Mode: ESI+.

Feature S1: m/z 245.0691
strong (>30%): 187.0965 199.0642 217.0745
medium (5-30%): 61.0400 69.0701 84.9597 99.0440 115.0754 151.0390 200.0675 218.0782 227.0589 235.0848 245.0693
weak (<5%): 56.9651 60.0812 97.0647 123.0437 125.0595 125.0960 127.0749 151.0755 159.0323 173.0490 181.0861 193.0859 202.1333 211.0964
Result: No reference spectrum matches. Ranked ion formulas (unconfirmed): C8H13N4O3S+, score 0.64. The first would be C8H12N4O3S as [M+H]+. Under C8H13N4O3S+: fragments: 217.0745 C7H13N4O2S+, 199.0642 C7H11N4OS+. Neutral losses: H2O to 227.0589, CO to 217.0745, CH2O2 to 199.0642. Retention time: 48 s.

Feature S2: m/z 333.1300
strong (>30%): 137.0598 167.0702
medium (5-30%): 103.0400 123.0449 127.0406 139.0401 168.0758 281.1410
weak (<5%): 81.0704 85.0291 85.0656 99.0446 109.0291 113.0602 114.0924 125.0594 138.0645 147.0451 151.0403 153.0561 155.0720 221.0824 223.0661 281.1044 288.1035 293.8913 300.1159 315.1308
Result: Tentative composition C18H21O6+. This scan alone may not settle the call. (p = 0.68). Retention time: 59 s.

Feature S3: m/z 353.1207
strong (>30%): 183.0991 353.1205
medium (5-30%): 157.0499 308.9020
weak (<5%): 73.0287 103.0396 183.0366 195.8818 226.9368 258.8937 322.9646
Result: [M+Na]+ of C15H22O8; probably COc1cc(CCO)ccc1OC1OC(CO)C(O)C(O)C1O or a near isomer. Class: Organooxygen compounds. Another ion of the same compound would help confirm this. (p = 0.74). Retention time: 53 s.

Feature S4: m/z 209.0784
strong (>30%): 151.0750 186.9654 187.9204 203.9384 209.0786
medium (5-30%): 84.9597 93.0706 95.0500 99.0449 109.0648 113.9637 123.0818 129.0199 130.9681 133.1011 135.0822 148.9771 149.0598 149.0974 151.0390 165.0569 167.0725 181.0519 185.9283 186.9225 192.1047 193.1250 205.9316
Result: Tentative composition C9H14NaO4+. Possibly formed in the source. Much of the strong signal is not assigned to this ion. Retention time: 59 s.

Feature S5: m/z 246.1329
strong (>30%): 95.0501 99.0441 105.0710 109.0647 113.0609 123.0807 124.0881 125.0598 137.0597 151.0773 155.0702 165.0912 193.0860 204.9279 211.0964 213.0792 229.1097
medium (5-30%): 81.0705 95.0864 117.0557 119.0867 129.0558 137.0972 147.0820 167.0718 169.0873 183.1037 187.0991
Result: C11H20NO5+; most likely C11H16O5 as [M+NH4]+. No structure assigned. (p = 0.76). Retention time: 59 s.

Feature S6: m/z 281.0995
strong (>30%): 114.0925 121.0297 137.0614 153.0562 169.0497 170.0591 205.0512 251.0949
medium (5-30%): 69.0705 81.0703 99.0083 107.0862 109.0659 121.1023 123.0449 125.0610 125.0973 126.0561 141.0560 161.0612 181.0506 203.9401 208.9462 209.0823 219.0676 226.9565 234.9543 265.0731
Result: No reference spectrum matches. Formula: undetermined. Low-mass fragments fit 125.0610 C7H9O2+, 121.1023 C9H13+, 107.0862 C8H11+. Retention time: 53 s.

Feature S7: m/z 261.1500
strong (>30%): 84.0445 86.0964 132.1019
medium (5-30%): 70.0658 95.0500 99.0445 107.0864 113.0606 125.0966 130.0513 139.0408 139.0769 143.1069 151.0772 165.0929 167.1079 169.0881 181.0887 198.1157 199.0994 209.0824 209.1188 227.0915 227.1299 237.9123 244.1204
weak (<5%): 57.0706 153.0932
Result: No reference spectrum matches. Formula: undetermined. Low-mass fragments fit 167.1079 C10H15O2+, 107.0864 C8H11+, 95.0500 C6H7O+. Retention time: 57 s.

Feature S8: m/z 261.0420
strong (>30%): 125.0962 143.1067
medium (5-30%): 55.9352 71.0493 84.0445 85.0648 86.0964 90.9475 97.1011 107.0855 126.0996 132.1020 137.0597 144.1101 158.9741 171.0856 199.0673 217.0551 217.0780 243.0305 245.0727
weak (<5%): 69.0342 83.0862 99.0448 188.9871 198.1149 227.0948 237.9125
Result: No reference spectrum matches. Formula: undetermined. Neutral losses: H2O to 243.0305. Low-mass fragments fit 107.0855 C8H11+. Retention time: 49 s.

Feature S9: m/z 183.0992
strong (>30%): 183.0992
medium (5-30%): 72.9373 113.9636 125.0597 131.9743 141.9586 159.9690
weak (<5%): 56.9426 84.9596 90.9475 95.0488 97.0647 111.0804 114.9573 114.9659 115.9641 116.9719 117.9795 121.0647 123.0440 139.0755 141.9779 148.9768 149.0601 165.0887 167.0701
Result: Tentative composition C6H11N6O+. This scan alone may not settle the call. Retention time: 48 s.

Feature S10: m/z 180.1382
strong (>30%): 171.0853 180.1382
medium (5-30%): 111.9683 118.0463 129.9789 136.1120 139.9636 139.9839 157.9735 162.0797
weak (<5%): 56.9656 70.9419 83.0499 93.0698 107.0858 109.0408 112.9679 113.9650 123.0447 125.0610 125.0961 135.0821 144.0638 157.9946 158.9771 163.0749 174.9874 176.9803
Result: Tentative composition C11H18NO+. Retention time: 52 s.

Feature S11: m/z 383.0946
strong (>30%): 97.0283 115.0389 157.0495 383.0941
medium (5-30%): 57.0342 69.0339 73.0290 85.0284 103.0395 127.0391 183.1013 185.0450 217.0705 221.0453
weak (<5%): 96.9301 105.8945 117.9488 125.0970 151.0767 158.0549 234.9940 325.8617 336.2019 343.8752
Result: Assigned ions: 157.0495 C7H9O4+, 97.0283 C5H5O2+. C15H20NaO10+; most likely C15H20O10 as [M+Na]+. No structure assigned. (p = 0.85). Retention time: 50 s.

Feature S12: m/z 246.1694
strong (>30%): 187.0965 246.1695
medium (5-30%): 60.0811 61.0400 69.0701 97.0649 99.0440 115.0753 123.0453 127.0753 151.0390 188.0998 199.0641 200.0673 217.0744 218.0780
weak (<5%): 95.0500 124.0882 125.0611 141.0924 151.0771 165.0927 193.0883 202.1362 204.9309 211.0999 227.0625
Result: C12H24NO4+; most likely C12H24NO4 as [M]+. No structure assigned. (p = 0.76). Retention time: 48 s.
Possible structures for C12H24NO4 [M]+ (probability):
2-(6-carboxyhexanoyloxy)ethyl-trimethylazanium, C[N+](C)(C)CCOC(=O)CCCCCC(=O)O (in silico) (12%)
other (88%)

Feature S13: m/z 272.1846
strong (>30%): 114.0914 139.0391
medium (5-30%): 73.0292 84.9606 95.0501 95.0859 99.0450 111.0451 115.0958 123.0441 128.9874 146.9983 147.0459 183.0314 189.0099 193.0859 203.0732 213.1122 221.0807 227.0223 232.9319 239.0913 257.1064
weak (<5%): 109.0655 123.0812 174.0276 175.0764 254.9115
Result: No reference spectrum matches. Formula: undetermined. Neutral losses: C3H9N to 213.1122. Low-mass fragments fit 111.0451 C6H7O2+, 99.0450 C5H7O2+, 73.0292 C3H5O2+. Retention time: 58 s.

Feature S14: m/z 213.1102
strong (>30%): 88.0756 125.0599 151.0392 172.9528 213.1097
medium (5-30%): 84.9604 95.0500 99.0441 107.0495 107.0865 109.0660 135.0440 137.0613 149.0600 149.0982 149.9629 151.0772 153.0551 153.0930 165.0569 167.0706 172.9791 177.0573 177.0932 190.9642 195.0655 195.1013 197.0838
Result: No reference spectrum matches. Formula: undetermined. Low-mass fragments fit 88.0756 C4H10NO+. Retention time: 54 s.

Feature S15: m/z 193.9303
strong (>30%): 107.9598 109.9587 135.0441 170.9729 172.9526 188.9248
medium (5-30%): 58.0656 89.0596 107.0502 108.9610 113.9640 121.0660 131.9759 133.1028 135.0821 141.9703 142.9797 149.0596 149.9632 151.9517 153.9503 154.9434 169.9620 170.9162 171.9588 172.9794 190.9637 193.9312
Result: Likely inorganic or metal-containing ion. (p = 0.80). Retention time: 55 s.

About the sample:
Organism: Homo sapiens
MS platform: Q Exactive
Preparation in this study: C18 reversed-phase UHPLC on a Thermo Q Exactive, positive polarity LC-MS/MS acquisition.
Material: feces
Method: C18 RP-UHPLC, positive mode, Q Exactive
Study: ONR HumanStudy
